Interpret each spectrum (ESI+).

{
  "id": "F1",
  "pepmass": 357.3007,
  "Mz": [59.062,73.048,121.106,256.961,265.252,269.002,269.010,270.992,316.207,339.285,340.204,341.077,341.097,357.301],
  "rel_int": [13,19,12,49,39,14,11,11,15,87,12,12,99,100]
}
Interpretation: Tentative composition C21H41O4+. It comes off at 181 s.

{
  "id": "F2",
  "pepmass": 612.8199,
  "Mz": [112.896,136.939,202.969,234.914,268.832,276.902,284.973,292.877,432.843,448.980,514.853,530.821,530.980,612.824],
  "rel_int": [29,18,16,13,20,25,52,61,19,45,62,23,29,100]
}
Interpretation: Likely inorganic or metal-containing ion. (p = 0.80). It comes off at 26 s.

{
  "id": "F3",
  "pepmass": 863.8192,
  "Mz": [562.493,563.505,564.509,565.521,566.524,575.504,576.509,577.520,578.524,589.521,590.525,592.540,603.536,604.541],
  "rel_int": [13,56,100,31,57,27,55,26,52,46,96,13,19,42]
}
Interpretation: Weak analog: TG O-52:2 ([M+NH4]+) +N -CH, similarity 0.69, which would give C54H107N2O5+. It comes off at 635 s.

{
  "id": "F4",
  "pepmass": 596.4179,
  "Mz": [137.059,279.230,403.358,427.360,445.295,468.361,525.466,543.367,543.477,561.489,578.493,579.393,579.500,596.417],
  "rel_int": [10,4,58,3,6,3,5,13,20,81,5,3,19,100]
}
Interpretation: Tentative composition C33H58NO8+. This scan alone may not settle the call. It comes off at 179 s.

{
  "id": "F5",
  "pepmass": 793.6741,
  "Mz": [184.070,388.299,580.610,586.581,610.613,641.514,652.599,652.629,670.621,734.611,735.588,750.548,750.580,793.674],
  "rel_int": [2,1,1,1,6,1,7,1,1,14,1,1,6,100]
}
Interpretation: Tentative composition C48H90NO7+. The selected precursor is its M+1 isotope peak. It comes off at 469 s.

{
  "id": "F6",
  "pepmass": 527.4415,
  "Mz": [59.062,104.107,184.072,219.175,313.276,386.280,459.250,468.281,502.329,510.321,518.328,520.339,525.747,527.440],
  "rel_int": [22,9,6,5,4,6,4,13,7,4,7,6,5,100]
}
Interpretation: Small ions: 104.107 C5H14NO+. Often a marker: 104.107 (choline); isomers are possible. It comes off at 90 s.

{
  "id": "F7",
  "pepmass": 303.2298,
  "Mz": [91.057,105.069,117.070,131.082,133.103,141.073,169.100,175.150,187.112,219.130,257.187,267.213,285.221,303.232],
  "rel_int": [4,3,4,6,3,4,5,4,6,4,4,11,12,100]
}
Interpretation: Losses from the precursor: C2H6O to 257.187. Small ions: 117.070 C9H9+, 105.069 C8H9+. It comes off at 559 s.

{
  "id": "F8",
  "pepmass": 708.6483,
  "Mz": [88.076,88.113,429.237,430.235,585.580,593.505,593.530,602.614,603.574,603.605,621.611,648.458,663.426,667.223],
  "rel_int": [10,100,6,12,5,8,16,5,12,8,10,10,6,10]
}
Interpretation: Small ions: 88.113 C5H14N+, 88.076 C4H10NO+. It comes off at 490 s.

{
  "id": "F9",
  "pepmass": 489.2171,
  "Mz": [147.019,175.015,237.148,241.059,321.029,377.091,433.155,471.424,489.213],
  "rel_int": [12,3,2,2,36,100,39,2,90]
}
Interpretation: Tentative composition C23H39O7P2+. This ion alone may not settle the call. (p = 0.80). It comes off at 136 s.
Annotated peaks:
321.029: C11H15O7P2+
377.091: C15H23O7P2+
433.155: C19H31O7P2+
489.213: C23H39O7P2+ precursor

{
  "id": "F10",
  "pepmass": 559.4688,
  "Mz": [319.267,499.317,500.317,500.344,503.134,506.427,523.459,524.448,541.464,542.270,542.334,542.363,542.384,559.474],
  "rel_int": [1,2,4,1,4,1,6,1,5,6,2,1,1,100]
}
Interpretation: Not annotated. It comes off at 176 s.

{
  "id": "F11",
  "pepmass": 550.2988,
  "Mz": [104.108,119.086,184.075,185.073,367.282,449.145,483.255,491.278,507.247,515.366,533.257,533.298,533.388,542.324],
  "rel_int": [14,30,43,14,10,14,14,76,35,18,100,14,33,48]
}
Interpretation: Small ions: 119.086 C9H11+. It comes off at 86 s.

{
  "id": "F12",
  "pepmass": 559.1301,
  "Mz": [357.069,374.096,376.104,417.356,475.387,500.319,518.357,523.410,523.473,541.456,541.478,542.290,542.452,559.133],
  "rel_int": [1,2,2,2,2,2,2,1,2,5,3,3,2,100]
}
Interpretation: No annotation. It comes off at 186 s.

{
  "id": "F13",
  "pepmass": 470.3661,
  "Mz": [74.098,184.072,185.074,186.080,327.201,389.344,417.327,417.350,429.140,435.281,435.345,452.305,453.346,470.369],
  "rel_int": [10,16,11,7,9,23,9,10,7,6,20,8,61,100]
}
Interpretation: No confident match or formula. It comes off at 60 s.

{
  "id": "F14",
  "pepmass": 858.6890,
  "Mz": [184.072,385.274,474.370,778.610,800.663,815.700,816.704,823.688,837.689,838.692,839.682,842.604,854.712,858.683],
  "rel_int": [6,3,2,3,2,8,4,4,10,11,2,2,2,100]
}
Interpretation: Tentative composition C49H95NO8P+. The selected precursor is its M+2 isotope peak. It comes off at 497 s.

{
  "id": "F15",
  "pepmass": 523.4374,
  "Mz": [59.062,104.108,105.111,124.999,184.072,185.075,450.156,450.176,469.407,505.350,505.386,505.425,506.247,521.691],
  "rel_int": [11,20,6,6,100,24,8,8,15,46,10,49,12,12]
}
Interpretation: Losses from the precursor: H2O to 505.425. Small ions: 104.108 C5H14NO+. Often a marker: 104.108 (choline); isomers are possible. It comes off at 126 s.

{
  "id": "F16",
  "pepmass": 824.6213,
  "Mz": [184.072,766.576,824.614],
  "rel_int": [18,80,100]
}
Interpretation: Tentative composition C47H87NO8P+. It comes off at 394 s.
Annotated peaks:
184.072: C5H15NO4P+
766.576: C44H81NO7P+
824.614: C47H87NO8P+ precursor

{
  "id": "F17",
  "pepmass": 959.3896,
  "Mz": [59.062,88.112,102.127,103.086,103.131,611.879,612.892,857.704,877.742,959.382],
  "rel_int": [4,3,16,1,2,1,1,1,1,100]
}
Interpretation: Small ions: 103.086 C4H11N2O+, 102.127 C6H16N+, 88.112 C5H14N+. It comes off at 631 s.

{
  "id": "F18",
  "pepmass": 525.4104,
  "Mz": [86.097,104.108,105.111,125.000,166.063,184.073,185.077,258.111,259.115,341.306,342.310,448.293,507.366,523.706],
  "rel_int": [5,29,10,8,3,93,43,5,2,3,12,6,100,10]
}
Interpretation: Small ions: 104.108 C5H14NO+, 86.097 C5H12N+. Often a marker: 104.108 (choline); isomers are possible. It comes off at 142 s.

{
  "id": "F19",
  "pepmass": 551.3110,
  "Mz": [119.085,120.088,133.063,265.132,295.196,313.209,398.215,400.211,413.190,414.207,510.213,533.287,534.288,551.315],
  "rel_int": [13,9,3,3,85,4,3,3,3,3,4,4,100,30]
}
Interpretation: Unknown. It comes off at 136 s.

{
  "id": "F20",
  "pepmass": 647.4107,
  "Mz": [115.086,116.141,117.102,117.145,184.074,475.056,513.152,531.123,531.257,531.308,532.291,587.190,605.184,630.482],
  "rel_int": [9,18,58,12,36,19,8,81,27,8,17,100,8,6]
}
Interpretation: Small ions: 117.102 C5H13N2O+, 115.086 C5H11N2O+. It comes off at 128 s.

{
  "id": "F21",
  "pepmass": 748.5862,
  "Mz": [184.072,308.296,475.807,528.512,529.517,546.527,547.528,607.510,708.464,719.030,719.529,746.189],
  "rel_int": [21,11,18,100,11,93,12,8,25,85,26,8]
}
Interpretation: Tentative composition C41H83NO8P+. Class: Glycerophospholipids. This scan alone may not settle the call. (p = 0.85). It comes off at 363 s.
Annotated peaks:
184.072: C5H15NO4P+
308.296: C20H38NO+
546.527: C36H68NO2+

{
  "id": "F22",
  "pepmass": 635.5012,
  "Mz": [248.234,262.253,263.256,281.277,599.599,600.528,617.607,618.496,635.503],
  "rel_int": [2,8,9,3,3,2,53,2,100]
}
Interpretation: Composition C37H72KO5+; not identified further. This ion alone may not settle the call. It comes off at 509 s.

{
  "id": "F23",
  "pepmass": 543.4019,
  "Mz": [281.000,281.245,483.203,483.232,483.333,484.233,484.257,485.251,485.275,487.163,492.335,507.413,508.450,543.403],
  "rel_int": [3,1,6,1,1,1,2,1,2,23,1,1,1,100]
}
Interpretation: Tentative composition C32H56NaO5+. This ion alone may not settle the call. It comes off at 115 s.

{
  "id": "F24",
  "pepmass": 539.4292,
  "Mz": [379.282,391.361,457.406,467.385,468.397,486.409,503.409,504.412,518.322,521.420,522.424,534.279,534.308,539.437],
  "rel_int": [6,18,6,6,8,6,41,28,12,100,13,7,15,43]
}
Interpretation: Ranked ion formulas (unconfirmed): C32H59O6+ (score 0.65, explains 46%). Top candidate: [M+H]+ of C32H58O6. If C32H59O6+: fragments: 521.420 C32H57O5+, 503.409 C32H55O4+, 457.406 C31H53O2+, 379.282 C23H39O4+. It comes off at 103 s.

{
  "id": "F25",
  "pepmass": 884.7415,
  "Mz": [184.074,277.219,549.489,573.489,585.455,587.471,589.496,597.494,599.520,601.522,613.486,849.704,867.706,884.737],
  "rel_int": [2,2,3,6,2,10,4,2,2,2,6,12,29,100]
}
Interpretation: Likely formula C55H94O7 ([M+NH4]+, ion C55H98NO7+). Class: Glycerolipids. (p = 0.94). It comes off at 538 s.
Annotated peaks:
549.489: C35H65O4+
573.489: C37H65O4+
585.455: C37H61O5+
599.520: C36H71O6+
601.522: C39H69O4+
613.486: C39H65O5+
867.706: C55H95O7+
884.737: C55H98NO7+ precursor

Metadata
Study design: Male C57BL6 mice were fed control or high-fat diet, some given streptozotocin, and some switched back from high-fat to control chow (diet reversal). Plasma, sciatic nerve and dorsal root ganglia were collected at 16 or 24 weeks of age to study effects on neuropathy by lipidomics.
Run type: pooled QC
Data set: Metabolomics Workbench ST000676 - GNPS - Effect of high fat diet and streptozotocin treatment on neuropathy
